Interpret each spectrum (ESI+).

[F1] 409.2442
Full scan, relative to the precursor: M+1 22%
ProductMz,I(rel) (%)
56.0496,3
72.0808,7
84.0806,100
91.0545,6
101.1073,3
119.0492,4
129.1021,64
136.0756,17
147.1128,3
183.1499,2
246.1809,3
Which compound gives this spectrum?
Tentatively Lys-Val-Tyr, CC(C)C(NC(=O)C(N)CCCCN)C(=O)NC(Cc1ccc(O)cc1)C(=O)O or a related isomer (C20H32N4O5, [M+H]+). (p = 0.69). Retention 669 s. Collision energy 50.
Structure candidates for C20H32N4O5 [M+H]+, most likely first: Lys-Val-Tyr, CC(C)C(NC(=O)C(N)CCCCN)C(=O)NC(Cc1ccc(O)cc1)C(=O)O, p=69%; not listed, p=31%
Fragment ions: 72.0808 C4H10N+; 84.0806 C5H10N+; 91.0545 C7H7+; 129.1021 C6H13N2O+; 136.0756 C8H10NO+

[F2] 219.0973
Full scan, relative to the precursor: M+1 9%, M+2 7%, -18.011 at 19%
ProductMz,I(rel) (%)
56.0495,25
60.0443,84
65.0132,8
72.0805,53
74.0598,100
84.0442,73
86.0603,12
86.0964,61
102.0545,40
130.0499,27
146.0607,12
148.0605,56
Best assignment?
Tentatively Alanine glutamate, CC(N)C(=O)NC(CCC(=O)O)C(=O)O or a related isomer (C8H14N2O5, [M+H]+). (p = 0.67). Retention 669 s. Collision energy 50.
Structure candidates for C8H14N2O5 [M+H]+, most likely first: Alanine glutamate, CC(N)C(=O)NC(CCC(=O)O)C(=O)O, p=67%; not listed, p=33%
Fragment ions: 56.0495 C3H6N+; 60.0443 C2H6NO+; 65.0132 C3HN2+; 72.0805 C4H10N+; 74.0598 C3H8NO+; 84.0442 C4H6NO+; 86.0603 C4H8NO+; 86.0964 C5H12N+; 102.0545 C4H8NO2+; 130.0499 C5H8NO3+; 148.0605 C5H10NO4+

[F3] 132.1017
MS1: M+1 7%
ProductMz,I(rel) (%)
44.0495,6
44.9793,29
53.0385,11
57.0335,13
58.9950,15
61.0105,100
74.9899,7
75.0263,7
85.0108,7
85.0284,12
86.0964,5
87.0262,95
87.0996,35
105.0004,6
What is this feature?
Composition C6H14NO2+; not identified further. Much of the strong signal is not assigned to this ion. Retention 669 s. Collision energy 50.

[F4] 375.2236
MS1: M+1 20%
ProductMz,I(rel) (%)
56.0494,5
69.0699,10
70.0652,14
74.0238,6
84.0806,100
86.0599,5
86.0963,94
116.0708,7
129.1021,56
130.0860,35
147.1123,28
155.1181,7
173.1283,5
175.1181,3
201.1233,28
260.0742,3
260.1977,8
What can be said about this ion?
Tentatively aspartylisoleucyllysine, CCC(C)C(NC(=O)C(N)CC(=O)O)C(=O)NC(CCCCN)C(=O)O or a related isomer (C16H30N4O6, [M+H]+). (p = 0.52). Retention 670 s. Collision energy 50.
Structure candidates for C16H30N4O6 [M+H]+, most likely first: aspartylleucyllysine, CC(C)CC(NC(=O)C(N)CC(=O)O)C(=O)NC(CCCCN)C(=O)O, p=10%; aspartylisoleucyllysine, CCC(C)C(NC(=O)C(N)CC(=O)O)C(=O)NC(CCCCN)C(=O)O, p=9%; not listed, p=81%
Fragment ions: 56.0494 C3H6N+; 69.0699 C5H9+; 70.0652 C4H8N+; 74.0238 C2H4NO2+; 84.0806 C5H10N+; 86.0599 C4H8NO+; 86.0963 C5H12N+; 116.0708 C5H10NO2+; 129.1021 C6H13N2O+; 130.0860 C6H12NO2+; 147.1123 C6H15N2O2+; 155.1181 C8H15N2O+; 173.1283 C8H17N2O2+; 201.1233 C9H17N2O3+

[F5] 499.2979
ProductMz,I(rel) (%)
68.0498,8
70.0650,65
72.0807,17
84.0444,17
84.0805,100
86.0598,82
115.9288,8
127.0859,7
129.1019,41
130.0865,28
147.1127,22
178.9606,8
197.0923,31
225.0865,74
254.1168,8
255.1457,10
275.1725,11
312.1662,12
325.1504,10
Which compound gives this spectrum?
C21H39N8O6+; most likely C21H38N8O6 as [M+H]+. No structure assigned. Likely class: Polypeptides. A better scan would help confirm this. (p = 0.91) The spectrum may be mixed. Retention 670 s. Collision energy 50.
Fragment ions: 68.0498 C4H6N+; 70.0650 C4H8N+; 72.0807 C4H10N+; 84.0444 C4H6NO+; 84.0805 C5H10N+; 86.0598 C4H8NO+; 127.0859 C6H11N2O+; 129.1019 C6H13N2O+; 130.0865 C6H12NO2+; 147.1127 C6H15N2O2+; 197.0923 C9H13N2O3+; 225.0865 C10H13N2O4+; 254.1168 C16H16NO2+; 255.1457 C11H19N4O3+; 275.1725 C12H19N8+; 312.1662 C13H22N5O4+; 325.1504 C14H21N4O5+

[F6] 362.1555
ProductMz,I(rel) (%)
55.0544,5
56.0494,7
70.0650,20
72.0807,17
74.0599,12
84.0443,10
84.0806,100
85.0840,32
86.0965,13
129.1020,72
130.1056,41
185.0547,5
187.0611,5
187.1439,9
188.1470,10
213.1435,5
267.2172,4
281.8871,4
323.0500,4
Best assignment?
C14H24N3O8+; most likely C14H23N3O8 as [M+H]+. No structure assigned. (p = 0.87) The spectrum may be mixed. Retention 670 s. Collision energy 50.
Fragment ions: 55.0544 C4H7+; 56.0494 C3H6N+; 70.0650 C4H8N+; 72.0807 C4H10N+; 74.0599 C3H8NO+; 84.0443 C4H6NO+; 84.0806 C5H10N+; 86.0965 C5H12N+; 129.1020 C6H13N2O+; 185.0547 C7H9N2O4+; 187.1439 C9H19N2O2+

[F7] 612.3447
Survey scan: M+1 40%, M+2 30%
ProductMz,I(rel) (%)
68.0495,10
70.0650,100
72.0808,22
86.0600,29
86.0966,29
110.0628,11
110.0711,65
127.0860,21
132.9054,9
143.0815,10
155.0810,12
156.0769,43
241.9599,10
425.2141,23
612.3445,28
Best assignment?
C26H46N9O8+; most likely C26H45N9O8 as [M+H]+. No structure assigned. (p = 0.73). Retention 670 s. Collision energy 50.
Fragment ions: 68.0495 C4H6N+; 70.0650 C4H8N+; 72.0808 C4H10N+; 86.0600 C4H8NO+; 86.0966 C5H12N+; 110.0711 C5H8N3+; 127.0860 C6H11N2O+; 143.0815 C6H11N2O2+; 155.0810 C7H11N2O2+; 156.0769 C6H10N3O2+; 425.2141 C18H29N6O6+; 612.3445 precursor

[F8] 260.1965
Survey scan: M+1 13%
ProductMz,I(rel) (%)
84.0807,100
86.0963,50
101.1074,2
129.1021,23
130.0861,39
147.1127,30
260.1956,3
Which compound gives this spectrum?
Tentatively H-Lys-Leu-OH, CC(C)CC(NC(=O)C(N)CCCCN)C(=O)O or a related isomer (C12H25N3O3, [M+H]+). (p = 0.56). Retention 671 s. Collision energy 50.
Structure candidates for C12H25N3O3 [M+H]+, most likely first: H-Lys-Leu-OH, CC(C)CC(NC(=O)C(N)CCCCN)C(=O)O, p=56%; Lysyl-Isoleucine, CCC(C)C(NC(=O)C(N)CCCCN)C(=O)O, p=4%; not listed, p=40%
Fragment ions: 84.0807 C5H10N+; 86.0963 C5H12N+; 129.1021 C6H13N2O+; 130.0861 C6H12NO2+; 147.1127 C6H15N2O2+; 260.1956 precursor

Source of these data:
Mass spectrometer: Thermo Orbitrap Exploris 240
Run type: pooled QC
Run details: material: Bacterial cells
Study: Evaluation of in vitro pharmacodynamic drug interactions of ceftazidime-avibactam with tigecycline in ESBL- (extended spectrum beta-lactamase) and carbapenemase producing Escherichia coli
